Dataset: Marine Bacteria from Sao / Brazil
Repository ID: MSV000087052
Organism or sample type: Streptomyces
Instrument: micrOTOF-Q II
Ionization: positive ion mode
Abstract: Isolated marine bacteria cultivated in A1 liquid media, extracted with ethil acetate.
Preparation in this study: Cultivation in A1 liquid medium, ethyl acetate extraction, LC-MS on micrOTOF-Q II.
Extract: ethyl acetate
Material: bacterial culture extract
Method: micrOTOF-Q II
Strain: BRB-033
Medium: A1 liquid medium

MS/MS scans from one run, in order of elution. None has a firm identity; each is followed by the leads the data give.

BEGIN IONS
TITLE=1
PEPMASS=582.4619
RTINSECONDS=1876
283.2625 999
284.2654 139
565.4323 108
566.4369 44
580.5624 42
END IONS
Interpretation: Likely CCCCCCCCCCCCCCCC(=O)OCCOCCOCCOCCOCCOCCOCCO or a close isomer (C30H60O9, [M+NH4]+). Confidence 0.73.
Ranked candidates for C30H60O9 [M+NH4]+: CCCCCCCCCCCCCCCC(=O)OCCOCCOCCOCCOCCOCCOCCO, p=0.73; not listed, p=0.27
Peaks: 283.2625 C18H35O2+; 565.4323 C30H61O9+ (NH3 lost)

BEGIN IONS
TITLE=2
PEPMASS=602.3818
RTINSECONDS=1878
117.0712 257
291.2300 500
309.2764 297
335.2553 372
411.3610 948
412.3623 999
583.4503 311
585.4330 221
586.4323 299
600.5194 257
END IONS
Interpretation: Formula candidates: C29H58NNaO8P+ (score 0.14, explains 73%). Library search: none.

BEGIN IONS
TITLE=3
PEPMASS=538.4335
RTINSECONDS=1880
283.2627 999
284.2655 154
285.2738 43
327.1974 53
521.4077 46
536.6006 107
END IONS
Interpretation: Likely CCCCCCCCCCCCCCCC(=O)OCCOCCOCCOCCOCCOCCO or a close isomer (C28H56O8, [M+NH4]+). A better scan would help confirm this. Confidence 0.73.
Ranked candidates for C28H56O8 [M+NH4]+: CCCCCCCCCCCCCCCC(=O)OCCOCCOCCOCCOCCOCCO, p=0.73; not listed, p=0.27
Peaks: 283.2627 C18H35O2+; 327.1974 C14H31O8+; 521.4077 C28H57O8+ (NH3 lost)

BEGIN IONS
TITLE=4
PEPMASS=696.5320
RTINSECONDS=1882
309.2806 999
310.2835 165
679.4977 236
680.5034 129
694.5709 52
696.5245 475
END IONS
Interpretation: Tentatively CCCCCCCCC=CCCCCCCCC(=O)OCCOCCOCCOCCOCCOCCOCCOCCOCCO or a related isomer (C36H70O11, [M+NH4]+). Confidence 0.53.
Ranked candidates for C36H70O11 [M+NH4]+: CCCCCCCCC=CCCCCCCCC(=O)OCCOCCOCCOCCOCCOCCOCCOCCOCCO, p=0.53; not listed, p=0.47
Peaks: 309.2806 C20H37O2+; 679.4977 C36H71O11+ (NH3 lost); 696.5245 precursor

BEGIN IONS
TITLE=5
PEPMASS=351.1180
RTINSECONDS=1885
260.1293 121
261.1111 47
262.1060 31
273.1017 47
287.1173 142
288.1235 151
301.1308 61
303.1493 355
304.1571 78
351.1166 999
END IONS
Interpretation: Formula candidates: C20H19N2O2S+ (score 0.35, explains 75%). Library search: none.

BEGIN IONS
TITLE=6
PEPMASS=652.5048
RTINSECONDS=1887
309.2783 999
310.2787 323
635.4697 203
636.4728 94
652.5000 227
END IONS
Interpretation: Tentatively CCCCCCCCC=CCCCCCCCC(=O)OCCOCCOCCOCCOCCOCCOCCOCCO or a related isomer (C34H66O10, [M+NH4]+). Class: Fatty Acyls. Confidence 0.61.
Ranked candidates for C34H66O10 [M+NH4]+: CCCCCCCCC=CCCCCCCCC(=O)OCCOCCOCCOCCOCCOCCOCCOCCO, p=0.61; not listed, p=0.39
Peaks: 309.2783 C20H37O2+; 635.4697 C34H67O10+ (NH3 lost); 652.5000 precursor

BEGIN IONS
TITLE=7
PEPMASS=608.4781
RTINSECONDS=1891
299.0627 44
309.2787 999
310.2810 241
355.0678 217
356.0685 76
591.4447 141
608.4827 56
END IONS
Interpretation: Ion C32H66NO9+, likely [M+NH4]+ of C32H62O9; structure open. A better scan would help confirm this. Confidence 0.88.
Ranked candidates for C32H62O9 [M+NH4]+: CCCCCCCCC=CCCCCCCCC(=O)OCCOCCOCCOCCOCCOCCOCCO (in silico), p=0.13; not listed, p=0.87
Peaks: 309.2787 C20H37O2+; 591.4447 C32H63O9+ (NH3 lost)

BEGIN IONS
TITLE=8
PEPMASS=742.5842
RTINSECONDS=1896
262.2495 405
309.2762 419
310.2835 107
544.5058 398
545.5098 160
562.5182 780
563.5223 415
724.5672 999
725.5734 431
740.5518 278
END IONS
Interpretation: Ion C42H80NO9+, likely [M+H]+ of C42H79NO9; structure open. Class: Sphingolipids. Confidence 0.89.
Peaks: 262.2495 C18H32N+; 309.2762 C20H37O2+; 544.5058 C36H66NO2+; 562.5182 C36H68NO3+; 724.5672 C42H78NO8+ (H2O lost)

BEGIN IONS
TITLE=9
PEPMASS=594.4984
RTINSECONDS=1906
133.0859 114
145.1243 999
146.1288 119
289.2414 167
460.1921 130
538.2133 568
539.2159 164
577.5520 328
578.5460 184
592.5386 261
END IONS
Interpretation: Ion formula probably C32H68NO8+. A better scan would help confirm this. Much of the strong signal is not assigned to this ion.

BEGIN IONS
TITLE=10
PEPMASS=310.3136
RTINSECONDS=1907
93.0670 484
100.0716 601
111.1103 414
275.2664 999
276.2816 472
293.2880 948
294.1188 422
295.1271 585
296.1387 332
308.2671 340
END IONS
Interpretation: Ion formula probably C20H40NO+. The call may need more than this one scan.

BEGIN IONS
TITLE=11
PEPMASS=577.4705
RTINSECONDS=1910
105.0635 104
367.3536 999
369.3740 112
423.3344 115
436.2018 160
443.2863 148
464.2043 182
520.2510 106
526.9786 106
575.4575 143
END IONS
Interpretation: Ion formula probably C32H65O8+. Another ion of the same compound would help confirm this. Confidence 0.51.
Peaks: 367.3536 C24H47O2+; 369.3740 C24H49O2+

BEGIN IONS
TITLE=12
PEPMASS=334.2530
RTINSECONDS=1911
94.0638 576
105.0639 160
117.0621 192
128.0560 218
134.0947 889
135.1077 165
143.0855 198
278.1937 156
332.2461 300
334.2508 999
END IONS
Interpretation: Low-mass fragments fit 105.0639 C3H9N2O2+. No formula scored well. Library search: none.

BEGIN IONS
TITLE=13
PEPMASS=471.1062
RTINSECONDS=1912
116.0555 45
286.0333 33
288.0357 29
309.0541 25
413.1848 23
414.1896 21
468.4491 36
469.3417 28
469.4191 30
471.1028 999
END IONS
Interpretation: No formula scored well. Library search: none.

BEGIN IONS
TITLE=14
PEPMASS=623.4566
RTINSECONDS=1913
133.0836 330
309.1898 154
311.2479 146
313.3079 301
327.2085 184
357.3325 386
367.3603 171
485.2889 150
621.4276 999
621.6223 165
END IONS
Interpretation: No formula scored well. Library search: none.

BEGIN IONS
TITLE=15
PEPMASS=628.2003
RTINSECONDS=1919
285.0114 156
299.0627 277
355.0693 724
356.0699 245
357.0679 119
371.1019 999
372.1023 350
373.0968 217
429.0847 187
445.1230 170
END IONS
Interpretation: Likely siloxane background ion. Confidence 0.95.
